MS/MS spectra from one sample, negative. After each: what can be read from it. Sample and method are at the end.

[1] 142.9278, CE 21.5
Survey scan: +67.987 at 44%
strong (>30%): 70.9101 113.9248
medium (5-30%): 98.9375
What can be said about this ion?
Likely inorganic or metal-containing ion. This scan alone may not settle the call. Confidence 0.78. RT = 1444 s

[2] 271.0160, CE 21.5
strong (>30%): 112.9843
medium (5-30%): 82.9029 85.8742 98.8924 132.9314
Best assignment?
Likely inorganic or metal-containing ion. Confidence 0.65. RT = 1445 s

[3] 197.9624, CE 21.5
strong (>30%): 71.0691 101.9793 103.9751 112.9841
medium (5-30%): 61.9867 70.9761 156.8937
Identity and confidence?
Likely inorganic or metal-containing ion. Confidence 0.80. RT = 1448 s

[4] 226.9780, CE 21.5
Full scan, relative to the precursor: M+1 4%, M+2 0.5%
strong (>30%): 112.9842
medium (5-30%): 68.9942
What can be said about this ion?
Likely inorganic or metal-containing ion. This scan alone may not settle the call. Confidence 0.78. RT = 1448 s

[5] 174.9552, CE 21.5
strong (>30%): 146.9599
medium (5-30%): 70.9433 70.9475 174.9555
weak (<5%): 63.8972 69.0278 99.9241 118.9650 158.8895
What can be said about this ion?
Likely inorganic or metal-containing ion. Confidence 0.80. RT = 1449 s

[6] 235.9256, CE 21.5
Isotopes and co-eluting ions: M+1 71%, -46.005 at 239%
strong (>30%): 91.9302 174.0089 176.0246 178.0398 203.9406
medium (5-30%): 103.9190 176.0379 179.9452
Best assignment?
Likely inorganic or metal-containing ion. This scan alone may not settle the call. Confidence 0.78. RT = 1451 s

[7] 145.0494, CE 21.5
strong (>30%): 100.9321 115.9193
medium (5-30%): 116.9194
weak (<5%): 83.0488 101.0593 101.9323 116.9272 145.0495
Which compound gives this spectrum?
Likely inorganic or metal-containing ion. Confidence 0.80. The spectrum may be mixed. RT = 1452 s

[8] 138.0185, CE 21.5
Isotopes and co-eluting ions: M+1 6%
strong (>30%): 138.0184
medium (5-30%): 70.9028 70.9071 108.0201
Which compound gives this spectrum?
Likely inorganic or metal-containing ion. This scan alone may not settle the call. Confidence 0.78. RT = 1452 s

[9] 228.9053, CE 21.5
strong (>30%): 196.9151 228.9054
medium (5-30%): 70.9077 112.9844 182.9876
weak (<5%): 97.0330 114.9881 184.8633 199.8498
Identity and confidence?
Likely inorganic or metal-containing ion. Confidence 0.80. RT = 1453 s

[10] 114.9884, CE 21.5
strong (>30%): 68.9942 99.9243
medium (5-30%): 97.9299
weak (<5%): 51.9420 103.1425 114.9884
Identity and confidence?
Likely inorganic or metal-containing ion. This scan alone may not settle the call. Confidence 0.78. The spectrum may be mixed. RT = 1453 s

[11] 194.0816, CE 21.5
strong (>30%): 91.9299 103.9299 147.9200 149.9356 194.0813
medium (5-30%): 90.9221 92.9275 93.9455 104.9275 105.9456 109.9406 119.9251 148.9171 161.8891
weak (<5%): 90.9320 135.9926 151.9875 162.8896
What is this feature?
Likely inorganic or metal-containing ion. Confidence 0.80. The spectrum may be mixed. RT = 1453 s

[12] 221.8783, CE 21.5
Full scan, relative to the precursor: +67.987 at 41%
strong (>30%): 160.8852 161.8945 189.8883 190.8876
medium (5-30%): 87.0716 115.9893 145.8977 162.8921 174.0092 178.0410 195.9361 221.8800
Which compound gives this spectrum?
Likely inorganic or metal-containing ion. Confidence 0.80. RT = 1453 s

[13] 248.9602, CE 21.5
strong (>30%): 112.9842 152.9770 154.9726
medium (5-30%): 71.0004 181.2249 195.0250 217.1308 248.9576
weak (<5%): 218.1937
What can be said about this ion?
Likely inorganic or metal-containing ion. Confidence 0.80. RT = 1453 s

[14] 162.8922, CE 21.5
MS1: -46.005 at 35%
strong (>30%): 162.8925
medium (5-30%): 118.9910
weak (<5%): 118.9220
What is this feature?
Likely inorganic or metal-containing ion. This scan alone may not settle the call. Confidence 0.78. RT = 1454 s

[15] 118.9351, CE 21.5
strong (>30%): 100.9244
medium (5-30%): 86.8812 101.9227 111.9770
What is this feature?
Likely inorganic or metal-containing ion. Confidence 0.65. The spectrum may be mixed. RT = 1454 s

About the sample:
Organism or sample type: Solanum lycopersicum
MS platform: Thermo Q Exactive Plus Orbitrap
Treatment: control (no waterlogging)
Strain: Moneymaker
Method: C30 reversed phase, negative mode
Material: roots
Extract: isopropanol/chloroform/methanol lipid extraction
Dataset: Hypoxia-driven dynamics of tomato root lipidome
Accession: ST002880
